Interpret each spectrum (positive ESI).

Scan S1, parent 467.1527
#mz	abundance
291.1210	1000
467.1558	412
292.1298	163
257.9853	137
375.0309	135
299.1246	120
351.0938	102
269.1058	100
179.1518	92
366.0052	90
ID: Tentative composition C20H28NaO11+. Elutes at 367 s.
Fragment ions: 269.1058: C13H17O6+; 291.1210: C14H20NaO5+; 299.1246: C16H20NaO4+; 467.1558: precursor

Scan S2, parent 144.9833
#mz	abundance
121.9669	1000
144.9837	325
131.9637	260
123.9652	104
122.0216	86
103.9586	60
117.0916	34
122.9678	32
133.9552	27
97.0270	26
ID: Likely inorganic or metal-containing ion. Elutes at 373 s.

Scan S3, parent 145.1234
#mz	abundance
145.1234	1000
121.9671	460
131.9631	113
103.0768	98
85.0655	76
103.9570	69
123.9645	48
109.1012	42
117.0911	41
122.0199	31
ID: C8H17O2+; most likely C8H16O2 as [M+H]+. No structure assigned. Elutes at 375 s.

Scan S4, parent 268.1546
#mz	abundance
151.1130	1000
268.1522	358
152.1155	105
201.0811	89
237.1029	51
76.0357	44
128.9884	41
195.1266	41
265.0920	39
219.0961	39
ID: Tentative composition C14H22NO4+. This scan alone may not settle the call. Elutes at 376 s.
Fragment ions: 151.1130: C10H15O+

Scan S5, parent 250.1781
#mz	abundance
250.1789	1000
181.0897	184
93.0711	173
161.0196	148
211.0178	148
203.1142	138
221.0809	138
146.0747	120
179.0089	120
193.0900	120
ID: Tentative composition C13H25NNaO2+. Another ion of the same compound would help confirm this. Much of the strong signal is not assigned to this ion. Elutes at 378 s.

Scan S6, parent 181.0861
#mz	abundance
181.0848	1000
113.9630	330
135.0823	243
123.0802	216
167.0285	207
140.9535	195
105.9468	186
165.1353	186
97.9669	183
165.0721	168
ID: By mass alone: 135.0823 C9H11O+. Elutes at 380 s.

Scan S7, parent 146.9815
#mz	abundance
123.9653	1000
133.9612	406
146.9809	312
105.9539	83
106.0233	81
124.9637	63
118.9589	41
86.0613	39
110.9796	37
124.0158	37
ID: Likely inorganic or metal-containing ion. Elutes at 381 s.

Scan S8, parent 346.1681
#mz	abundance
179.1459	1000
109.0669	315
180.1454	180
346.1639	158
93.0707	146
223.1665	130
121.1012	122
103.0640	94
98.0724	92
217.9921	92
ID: Ion formula C16H28NO5S+; adduct and structure open. This scan alone may not settle the call. Much of the strong signal is not assigned to this ion. Elutes at 384 s.

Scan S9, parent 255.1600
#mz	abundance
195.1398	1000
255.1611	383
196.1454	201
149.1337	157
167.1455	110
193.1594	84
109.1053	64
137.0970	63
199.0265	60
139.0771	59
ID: C14H23O4+; most likely C14H22O4 as [M+H]+. No structure assigned. Elutes at 385 s.
Fragment ions: 137.0970: C9H13O+; 139.0771: C8H11O2+; 149.1337: C11H17+; 167.1455: C11H19O+; 193.1594: C13H21O+; 195.1398: C12H19O2+; 255.1611: precursor

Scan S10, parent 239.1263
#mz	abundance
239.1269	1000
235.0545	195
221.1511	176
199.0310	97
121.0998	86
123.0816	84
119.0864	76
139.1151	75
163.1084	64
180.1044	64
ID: Tentative composition C11H20NaO4+. Another ion of the same compound would help confirm this. Elutes at 386 s.

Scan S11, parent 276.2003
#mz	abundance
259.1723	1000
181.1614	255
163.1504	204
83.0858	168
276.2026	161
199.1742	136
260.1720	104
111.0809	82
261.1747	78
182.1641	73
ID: By mass alone: 163.1504 C12H19+, 83.0858 C6H11+. Candidate ion formulas, none certain: C14H30NO2S+ (score 0.26, explains 37%). Elutes at 389 s.

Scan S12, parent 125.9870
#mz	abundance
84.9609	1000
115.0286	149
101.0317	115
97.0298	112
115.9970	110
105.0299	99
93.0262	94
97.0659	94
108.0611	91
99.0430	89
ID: Likely inorganic or metal-containing ion. This scan alone may not settle the call. Elutes at 389 s.

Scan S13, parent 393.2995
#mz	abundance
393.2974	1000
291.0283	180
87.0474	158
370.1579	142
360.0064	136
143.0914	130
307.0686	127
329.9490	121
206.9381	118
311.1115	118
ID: Tentative composition C22H42NaO4+. Another ion of the same compound would help confirm this. Much of the strong signal is not assigned to this ion. Elutes at 389 s.

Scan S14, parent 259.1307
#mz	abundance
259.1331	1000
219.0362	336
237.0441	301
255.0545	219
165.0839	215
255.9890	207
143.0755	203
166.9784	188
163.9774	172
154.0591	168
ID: Tentative composition C14H20NaO3+. Another ion of the same compound would help confirm this. Much of the strong signal is not assigned to this ion. Elutes at 390 s.

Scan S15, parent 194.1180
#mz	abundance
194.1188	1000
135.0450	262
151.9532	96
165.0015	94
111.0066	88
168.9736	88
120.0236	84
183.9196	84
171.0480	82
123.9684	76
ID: Tentative composition C11H16NO2+. Elutes at 392 s.

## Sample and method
Organism or sample type: Mus musculus
Acquired on: maXis 4G
Preparation in this study: Plasma extracted with 100% methanol, lyophilized, resuspended in 50:50 methanol:water; undiluted and 10x dilution injected; LC-MS/MS on maXis 4G qTOF.
This injection: dose: undiluted; extract: methanol; setting: germ-free; material: peripheral blood plasma
Title: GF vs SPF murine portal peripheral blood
Tags: blood, mouse, bile acids, portal, peripheral, SPF
